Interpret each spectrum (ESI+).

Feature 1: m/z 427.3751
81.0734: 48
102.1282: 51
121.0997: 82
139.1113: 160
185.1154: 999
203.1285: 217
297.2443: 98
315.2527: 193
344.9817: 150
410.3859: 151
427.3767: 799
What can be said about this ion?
Likely formula C26H50O4 ([M+H]+, ion C26H51O4+). Class: Fatty Acyls. A better scan would help confirm this. Observed at 394 s.
Possible structures for C26H50O4 [M+H]+ (probability): 0.06 bis (2ethylhexyl) sebacate, CCCCC(CC)COC(=O)CCCCCCCCC(=O)OCC(CC)CCCC; 0.05 Dioctyl sebacate, CCCCCCCCOC(=O)CCCCCCCCC(=O)OCCCCCCCC; 0.89 none of these
Fragment ions: m/z 121.0997 C9H13+; m/z 139.1113 C9H15O+; m/z 185.1154 C10H17O3+; m/z 315.2527 C18H35O4+ (C8H16 lost); m/z 427.3767 C26H51O4+ (precursor)

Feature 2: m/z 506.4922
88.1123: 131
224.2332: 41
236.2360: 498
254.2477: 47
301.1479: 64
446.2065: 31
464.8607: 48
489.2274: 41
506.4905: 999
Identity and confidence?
Tentatively the lipid Cer 33:1;O2 (C33H65NO3, [M+H-H2O]+). A better scan would help confirm this. Observed at 397 s.
Fragment ions: m/z 88.1123 C5H14N+; m/z 236.2360 C16H30N+; m/z 254.2477 C16H32NO+; m/z 506.4905 C33H64NO2+ (precursor)

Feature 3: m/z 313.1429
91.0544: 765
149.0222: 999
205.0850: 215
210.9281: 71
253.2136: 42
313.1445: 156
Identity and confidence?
[M+H]+ of C19H20O4; probably Benzyl butyl phthalate, CCCCOC(=O)c1ccccc1C(=O)OCc1ccccc1 or a near isomer. Class: Benzene and substituted derivatives. Observed at 398 s.
Possible structures for C19H20O4 [M+H]+ (probability): 0.45 Benzyl butyl phthalate, CCCCOC(=O)c1ccccc1C(=O)OCc1ccccc1; 0.55 none of these
Fragment ions: m/z 91.0544 C7H7+; m/z 149.0222 C8H5O3+ (C11H16O lost); m/z 205.0850 C12H13O3+ (C7H8O lost); m/z 313.1445 C19H21O4+ (precursor)

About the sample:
This injection: run type: standard; material: lipid standards; method: QTOF positive mode
Study: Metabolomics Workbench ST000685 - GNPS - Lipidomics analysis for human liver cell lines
